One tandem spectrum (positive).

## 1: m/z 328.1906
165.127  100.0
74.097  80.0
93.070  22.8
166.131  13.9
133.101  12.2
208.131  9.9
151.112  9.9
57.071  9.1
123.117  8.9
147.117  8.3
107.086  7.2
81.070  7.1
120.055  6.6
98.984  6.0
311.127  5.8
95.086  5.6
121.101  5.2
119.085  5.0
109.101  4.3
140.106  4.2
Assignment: Ion formula probably C20H26NO3+. RT 5.8 min.
Peak assignments: 165.127 C11H17O+ loss of C9H9NO2 | 151.112 C10H15O+ loss of C10H11NO2 | 147.117 C11H15+ loss of C9H11NO3 | 133.101 C10H13+ loss of C10H13NO3 | 123.117 C9H15+ | 121.101 C9H13+ | 119.085 C9H11+ | 109.101 C8H13+ | 107.086 C8H11+ | 95.086 C7H11+ | 93.070 C7H9+ | 81.070 C6H9+ | 74.097 C4H12N+ | 57.071 C4H9+

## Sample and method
Source given for the study: environmental samples
Instrument: Q Exactive HF
Preparation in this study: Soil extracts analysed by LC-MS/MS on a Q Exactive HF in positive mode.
Material: forest soil
Setting: forest
Method: positive mode LC-MS/MS, Q Exactive HF
Title: Tuebingen Forest Soil Meta-Metabolome
